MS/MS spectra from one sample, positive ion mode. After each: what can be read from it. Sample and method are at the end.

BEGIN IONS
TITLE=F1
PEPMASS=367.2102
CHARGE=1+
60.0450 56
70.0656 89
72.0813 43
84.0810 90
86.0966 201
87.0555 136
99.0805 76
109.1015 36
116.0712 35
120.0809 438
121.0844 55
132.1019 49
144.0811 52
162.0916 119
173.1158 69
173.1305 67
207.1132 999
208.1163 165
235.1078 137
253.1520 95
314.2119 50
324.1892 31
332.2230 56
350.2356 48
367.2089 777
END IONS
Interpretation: Fragments with one fitting formula: 144.0811 C10H10N+, 120.0809 C8H10N+, 87.0555 C3H7N2O+, 86.0966 C5H12N+, 84.0810 C5H10N+, 70.0656 C4H8N+, 60.0450 C2H6NO+. Retention time: 2.5 min.

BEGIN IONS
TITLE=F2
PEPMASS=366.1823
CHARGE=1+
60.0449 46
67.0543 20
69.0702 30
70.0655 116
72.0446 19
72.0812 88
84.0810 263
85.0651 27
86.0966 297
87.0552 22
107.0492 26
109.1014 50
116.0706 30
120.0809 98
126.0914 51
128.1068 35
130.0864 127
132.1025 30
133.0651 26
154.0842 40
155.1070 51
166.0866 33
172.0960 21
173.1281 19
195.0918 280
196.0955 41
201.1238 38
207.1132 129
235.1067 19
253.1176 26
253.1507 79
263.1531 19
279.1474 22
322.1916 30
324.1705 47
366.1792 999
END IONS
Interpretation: Precursor loses C2H2O to 324.1705, CO2 to 322.1916. Fragments with one fitting formula: 155.1070 C9H15O2+, 132.1025 C6H14NO2+, 120.0809 C8H10N+, 116.0706 C5H10NO2+, 109.1014 C8H13+, 87.0552 C3H7N2O+, 86.0966 C5H12N+, 85.0651 C5H9O+, 84.0810 C5H10N+, 72.0812 C4H10N+, 72.0446 C3H6NO+, 70.0655 C4H8N+, 69.0702 C5H9+, 67.0543 C5H7+, 60.0449 C2H6NO+. Formula candidates: C21H24N3O3+, score 0.10. Retention time: 2.4 min.

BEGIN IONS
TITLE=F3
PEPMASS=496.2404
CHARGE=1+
56.0500 42 C3H6N+
60.0450 40
70.0655 266 C4H8N+
72.0811 136 C4H10N+
74.0605 42 C3H8NO+
84.0445 54 C4H6NO+
84.0809 120 C5H10N+
86.0966 999 C5H12N+
87.0555 36
87.0996 62
102.0550 41 C4H8NO2+
107.0494 32
110.0714 179 C5H8N3+
116.0707 99 C5H10NO2+
120.0808 118 C8H10N+
129.1022 47 C6H13N2O+
136.0758 150 C8H10NO+
147.0442 34
149.0597 67 C9H9O2+
159.0916 36
161.0599 47 C10H9O2+
173.1287 422 C8H17N2O2+
174.1327 55
175.0392 123 C10H7O3+
178.1336 40
182.0813 59 C9H12NO3+
201.1233 290 C9H17N2O3+
202.1267 45
223.1559 96 C11H19N4O+
251.1507 66 C12H19N4O2+
295.1654 158 C15H23N2O4+
314.2077 43 C15H28N3O4+ (C7H6N2O4 lost)
383.1881 37
408.1448 142
409.1482 52
496.2424 317 C22H34N5O8+ precursor
END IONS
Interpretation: Best ion formula, uncertain: C22H34N5O8+. This spectrum alone may not be enough to confirm it. Estimated probability 0.67. Retention time: 2.4 min.
Ranked candidates for C22H33N5O8 [M+H]+: CC(C)C(NC(=O)C(N)CO)C(=O)NC(CO)C(=O)NC(Cc1ccccc1)C(=O)NCC(=O)O (in silico) (0.14) | not listed (0.86)

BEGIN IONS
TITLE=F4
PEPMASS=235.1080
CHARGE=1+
109.1013 20
145.0286 86 C9H5O2+ (C3H10N2O lost)
147.0918 95 C9H11N2+ (C3H4O3 lost)
155.1068 19
161.1075 30 C10H13N2+ (C2H2O3 lost)
173.0708 22
177.0548 380 C10H9O3+ (C2H6N2 lost)
189.1024 115 C11H13N2O+ (CH2O2 lost)
191.0816 467 C10H11N2O2+ (C2H4O lost)
192.0852 56
195.0653 46
217.0975 640 C12H13N2O2+ (H2O lost)
218.1010 95
235.1080 999 C12H15N2O3+ precursor
END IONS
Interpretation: Tentatively 4-(2-hydroxyethyl)-6,7-dimethyl-1H-quinoxaline-2,3-dione, Cc1cc2[nH]c(=O)c(=O)n(CCO)c2cc1C (C12H14N2O3, [M+H]+). Estimated probability 0.60. Retention time: 2.4 min.
Ranked candidates for C12H14N2O3 [M+H]+: 4-(2-hydroxyethyl)-6,7-dimethyl-1H-quinoxaline-2,3-dione, Cc1cc2[nH]c(=O)c(=O)n(CCO)c2cc1C (0.60) | 6-methyl-4-morpholin-4-yl-1H-furo[3,4-c]pyridin-3-one, Cc1cc2c(c(N3CCOCC3)n1)C(=O)OC2 (0.06) | not listed (0.34)

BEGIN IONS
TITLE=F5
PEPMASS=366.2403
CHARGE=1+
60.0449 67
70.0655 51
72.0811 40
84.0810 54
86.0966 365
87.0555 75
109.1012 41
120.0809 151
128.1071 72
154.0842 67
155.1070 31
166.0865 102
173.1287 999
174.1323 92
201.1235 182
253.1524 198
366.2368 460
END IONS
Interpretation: Fragments with one fitting formula: 120.0809 C8H10N+, 87.0555 C3H7N2O+, 86.0966 C5H12N+, 84.0810 C5H10N+, 70.0655 C4H8N+, 60.0449 C2H6NO+. Retention time: 2.4 min.

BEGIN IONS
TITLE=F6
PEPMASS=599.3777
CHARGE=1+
70.0655 567 C4H8N+
72.0811 410 C4H10N+
84.0446 55 C4H6NO+
84.0811 31
86.0966 124 C5H12N+
102.0550 37
110.0713 34
120.0809 102 C8H10N+
136.0759 62 C8H10NO+
145.0975 31
166.0865 60 C9H12NO2+
171.1133 67 C8H15N2O2+
171.1494 382 C9H19N2O+
172.1531 31
173.0923 121 C7H13N2O3+
181.0977 32
199.1080 35
199.1442 423 C10H19N2O2+
200.1482 32
229.1549 999 C11H21N2O3+
230.1584 102
254.1504 43 C12H20N3O3+
270.1812 129 C13H24N3O3+
326.2072 49 C16H28N3O4+
330.2024 75 C15H28N3O5+
353.2196 42 C17H29N4O4+
371.2295 152 C17H31N4O5+
383.2298 30
END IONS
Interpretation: Likely formula C28H50N6O8 ([M+H]+, ion C28H51N6O8+). Estimated probability 0.79. Retention time: 2.3 min.

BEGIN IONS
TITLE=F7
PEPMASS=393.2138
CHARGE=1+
57.0705 47 C4H9+
70.0292 36
70.0655 219 C4H8N+
71.0860 44 C5H11+
72.0811 86 C4H10N+
84.0810 114 C5H10N+
86.0966 635 C5H12N+
87.0554 74 C3H7N2O+
88.0395 35
104.0530 59
116.0706 39
120.0809 999 C8H10N+
121.0845 65
130.0652 217 C9H8N+
130.0864 45 C6H12NO2+
132.1020 79 C6H14NO2+
143.1179 54 C7H15N2O+
149.0235 284 C8H5O3+
150.0269 152
155.1182 40
166.0865 82 C9H12NO2+
172.0759 81 C11H10NO+
175.0868 195 C10H11N2O+
183.1133 63 C9H15N2O2+
189.1022 45 C11H13N2O+
200.0713 54 C12H10NO2+ (C7H19N3O3 lost)
200.1395 211 C9H18N3O2+ (C10H11NO3 lost)
217.0977 213 C12H13N2O2+ (C7H16N2O3 lost)
228.1341 42 C10H18N3O3+ (C9H11NO2 lost)
234.1239 735 C12H16N3O2+ (C7H13NO3 lost)
235.1071 73 C12H15N2O3+ (C7H14N2O2 lost)
235.1287 84
262.1184 142 C13H16N3O3+ (C6H13NO2 lost)
263.1405 89 C14H19N2O3+ (C5H10N2O2 lost)
279.1703 66 C15H23N2O3+ (C4H6N2O2 lost)
359.1606 57
END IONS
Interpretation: [M+H]+ of C19H28N4O5; a weak lead is Asn-Phe-Leu, CC(C)CC(NC(=O)C(Cc1ccccc1)NC(=O)C(N)CC(N)=O)C(=O)O or something close to it. Likely class: Polypeptides. Estimated probability 0.52. Retention time: 2.5 min.
Ranked candidates for C19H28N4O5 [M+H]+: Asn-Phe-Leu, CC(C)CC(NC(=O)C(Cc1ccccc1)NC(=O)C(N)CC(N)=O)C(=O)O (0.32) | Asn-Phe-Ile, CCC(C)C(NC(=O)C(Cc1ccccc1)NC(=O)C(N)CC(N)=O)C(=O)O (0.09) | not listed (0.59)

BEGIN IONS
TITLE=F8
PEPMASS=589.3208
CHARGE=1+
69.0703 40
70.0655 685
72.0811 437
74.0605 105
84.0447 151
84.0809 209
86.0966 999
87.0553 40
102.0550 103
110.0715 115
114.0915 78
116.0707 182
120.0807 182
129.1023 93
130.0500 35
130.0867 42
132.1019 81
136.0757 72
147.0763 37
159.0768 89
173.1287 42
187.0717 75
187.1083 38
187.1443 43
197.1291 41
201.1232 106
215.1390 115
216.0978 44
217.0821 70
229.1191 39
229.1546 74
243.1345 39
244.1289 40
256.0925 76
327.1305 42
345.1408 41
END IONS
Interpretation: Fragments with one fitting formula: 120.0807 C8H10N+, 116.0707 C5H10NO2+, 102.0550 C4H8NO2+, 86.0966 C5H12N+, 84.0809 C5H10N+, 84.0447 C4H6NO+, 74.0605 C3H8NO+, 72.0811 C4H10N+, 70.0655 C4H8N+. Retention time: 2.4 min.

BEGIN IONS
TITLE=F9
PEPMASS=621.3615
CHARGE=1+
70.0655 810 C4H8N+
72.0812 483 C4H10N+
74.0605 56 C3H8NO+
84.0446 168 C4H6NO+
84.0810 329 C5H10N+
86.0966 999 C5H12N+
101.0711 104 C4H9N2O+
102.0550 52 C4H8NO2+
110.0715 136 C5H8N3+
116.0707 172 C5H10NO2+
120.0810 202 C8H10N+
126.0553 43 C6H8NO2+
129.1025 188 C6H13N2O+
130.0861 149 C6H12NO2+
136.0758 141 C8H10NO+
143.1181 97 C7H15N2O+
147.1130 127 C6H15N2O2+
159.0920 62 C10H11N2+
187.1072 40 C8H15N2O3+
201.1239 106 C9H17N2O3+
215.1396 44
277.1154 41
302.1349 107
319.1271 347
320.1283 41
321.1892 47
325.1196 41
365.2159 219
367.1950 113
411.2213 141
464.2500 244
508.2753 268
509.2780 56
541.3374 48
577.3326 51
621.3592 867 C28H50N6NaO8+ precursor
END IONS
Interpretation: Best ion formula, uncertain: C28H50N6NaO8+. This ion alone may not settle the call. Estimated probability 0.70. Retention time: 2.3 min.

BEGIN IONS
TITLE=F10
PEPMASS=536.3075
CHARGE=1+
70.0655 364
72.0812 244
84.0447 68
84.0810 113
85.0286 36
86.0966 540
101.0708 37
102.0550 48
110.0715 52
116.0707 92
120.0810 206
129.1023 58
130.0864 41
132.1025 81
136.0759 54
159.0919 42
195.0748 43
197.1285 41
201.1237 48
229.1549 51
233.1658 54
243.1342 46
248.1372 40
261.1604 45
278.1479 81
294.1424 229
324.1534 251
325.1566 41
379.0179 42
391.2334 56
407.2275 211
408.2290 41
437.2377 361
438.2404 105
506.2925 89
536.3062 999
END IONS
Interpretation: Fragments with one fitting formula: 159.0919 C10H11N2+, 132.1025 C6H14NO2+, 120.0810 C8H10N+, 116.0707 C5H10NO2+, 102.0550 C4H8NO2+, 101.0708 C4H9N2O+, 86.0966 C5H12N+, 85.0286 C4H5O2+, 84.0810 C5H10N+, 84.0447 C4H6NO+, 72.0812 C4H10N+, 70.0655 C4H8N+. Retention time: 2.4 min.

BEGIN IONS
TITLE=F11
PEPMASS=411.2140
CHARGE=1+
69.0340 62 C4H5O+
70.0655 445 C4H8N+
72.0812 255 C4H10N+
84.0810 261 C5H10N+
86.0967 559 C5H12N+
88.0395 62 C3H6NO2+
91.0544 56 C7H7+
110.0714 179
116.0708 228 C5H10NO2+
120.0809 703 C8H10N+
121.0844 59
122.0711 65
129.1025 82 C6H13N2O+
130.0653 78 C9H8N+
130.0864 73 C6H12NO2+
132.0809 76 C9H10N+
132.1017 94 C6H14NO2+
136.0758 97 C8H10NO+
143.0854 59 C11H11+
164.1074 68 C10H14NO+
171.0812 150 C12H11O+
172.1122 69 C12H14N+
198.0915 439 C13H12NO+
200.1071 124 C13H14NO+
216.1022 58 C13H14NO2+ (C7H17NO5 lost)
234.1127 254 C13H16NO3+ (C7H15NO4 lost)
235.1163 60
279.1696 96 C15H23N2O3+ (C5H8O4 lost)
289.1541 117 C16H21N2O3+ (C4H10O4 lost)
298.1369 59
311.1749 78 C19H23N2O2+ (CH8O5 lost)
329.1842 70
357.1814 999 C20H25N2O4+ (3 H2O lost)
358.1851 278
375.1913 60 C20H27N2O5+ (2 H2O lost)
393.2039 59 C20H29N2O6+ (H2O lost)
END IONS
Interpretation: Likely formula C20H30N2O7 ([M+H]+, ion C20H31N2O7+). Estimated probability 0.80. Retention time: 2.4 min.

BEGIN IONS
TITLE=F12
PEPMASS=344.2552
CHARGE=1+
70.0655 32
72.0811 620 C4H10N+
86.0966 999 C5H12N+
87.0999 47
132.1021 40 C6H14NO2+
163.0756 45 C10H11O2+ (C7H23N3O2 lost)
185.1650 781 C10H21N2O+ (C7H13NO3 lost)
186.1685 87
199.1807 48 C11H23N2O+ (C6H11NO3 lost)
213.1600 352 C11H21N2O2+ (C6H13NO2 lost)
214.1633 42
231.1707 31
245.1861 101 C12H25N2O3+ (C5H9NO lost)
END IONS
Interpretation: [M+H]+ of C17H33N3O4; a weak lead is Val-Leu-Ile, CCC(C)C(NC(=O)C(CC(C)C)NC(=O)C(N)C(C)C)C(=O)O or something close to it. Likely class: Polypeptides. Estimated probability 0.52. Retention time: 2.4 min.
Ranked candidates for C17H33N3O4 [M+H]+: Val-Ile-Ile, CCC(C)C(NC(=O)C(NC(=O)C(N)C(C)C)C(C)CC)C(=O)O (0.06) | Val-Ile-Leu, CCC(C)C(NC(=O)C(N)C(C)C)C(=O)NC(CC(C)C)C(=O)O (0.04) | Val-Leu-Ile, CCC(C)C(NC(=O)C(CC(C)C)NC(=O)C(N)C(C)C)C(=O)O (0.03) | not listed (0.87)

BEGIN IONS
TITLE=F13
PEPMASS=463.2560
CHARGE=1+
56.0501 52 C3H6N+
70.0655 583 C4H8N+
72.0811 195 C4H10N+
74.0604 82 C3H8NO+
84.0445 55 C4H6NO+
84.0810 161 C5H10N+
86.0966 705 C5H12N+
87.0999 47
104.0531 51
110.0714 103 C5H8N3+
112.0752 35
116.0709 111 C5H10NO2+
120.0810 211 C8H10N+
129.1021 60 C6H13N2O+
132.1021 45 C6H14NO2+
136.0760 63 C8H10NO+
156.0777 50 C6H10N3O2+
166.0865 53 C9H12NO2+
173.1290 147 C8H17N2O2+
186.0874 85 C7H12N3O3+
187.1441 43 C9H19N2O2+
201.1233 117 C9H17N2O3+
215.1396 113 C10H19N2O3+
229.1546 208 C11H21N2O3+
233.1496 59 C10H21N2O4+
255.0657 54
257.0899 999 C11H15NO6+•
263.1395 127 C14H19N2O3+
END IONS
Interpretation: Likely formula C23H34N4O6 ([M+H]+, ion C23H35N4O6+). Estimated probability 0.76. Retention time: 2.4 min.

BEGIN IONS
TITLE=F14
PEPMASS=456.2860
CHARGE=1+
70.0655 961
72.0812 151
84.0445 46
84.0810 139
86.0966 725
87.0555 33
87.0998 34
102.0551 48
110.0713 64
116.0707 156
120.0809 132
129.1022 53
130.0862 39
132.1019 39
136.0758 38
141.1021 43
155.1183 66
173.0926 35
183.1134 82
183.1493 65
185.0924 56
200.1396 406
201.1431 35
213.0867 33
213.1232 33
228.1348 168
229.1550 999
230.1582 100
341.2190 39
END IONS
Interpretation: Fragments with one fitting formula: 155.1183 C8H15N2O+, 120.0809 C8H10N+, 116.0707 C5H10NO2+, 86.0966 C5H12N+, 84.0810 C5H10N+, 72.0812 C4H10N+, 70.0655 C4H8N+. Formula candidates: C26H38N3O4+, score 0.26. Retention time: 2.4 min.

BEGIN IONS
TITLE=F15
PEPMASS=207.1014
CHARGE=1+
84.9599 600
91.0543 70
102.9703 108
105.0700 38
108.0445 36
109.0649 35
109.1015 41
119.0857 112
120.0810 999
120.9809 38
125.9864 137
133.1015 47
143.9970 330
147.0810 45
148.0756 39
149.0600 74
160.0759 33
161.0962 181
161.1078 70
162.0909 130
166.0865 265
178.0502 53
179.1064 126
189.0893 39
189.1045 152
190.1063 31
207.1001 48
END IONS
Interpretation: Precursor loses CO to 179.1064, CH2O2 to 161.0962. Fragments with one fitting formula: 161.1078 C10H13N2+, 119.0857 C9H11+, 91.0543 C7H7+. Retention time: 2.4 min.

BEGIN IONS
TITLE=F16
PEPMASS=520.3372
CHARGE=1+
56.0500 51
70.0655 383
72.0812 134
84.0446 41
84.0810 76
86.0966 506
87.0443 70 C4H7O2+
87.0553 60
89.0599 999 C4H9O2+
90.0632 43
110.0717 47
116.0708 74
120.0810 91
129.1025 57
130.0863 32
131.0701 38
132.1021 49
133.0860 598 C6H13O3+
136.0757 36
159.0921 57
166.0865 32
173.0924 60
177.1124 149 C8H17O4+
183.1132 65
187.1080 38
200.1394 146
224.1398 40
228.1342 72
242.1494 76
252.1350 57
263.1393 60
447.3457 35
503.3065 42 C22H47O12+ (NH3 lost)
END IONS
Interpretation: Best ion formula, uncertain: C22H50NO12+. Likely class: Organooxygen compounds. Estimated probability 0.81. Retention time: 2.4 min.

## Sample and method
Species: Mus musculus
Acquired on: QExactive
Time: 1 week
Material: feces
Strain: DBA/2J
Dataset: Mouse Paroxetine administration
Keywords: fecal metabolome, paroxetine, mouse
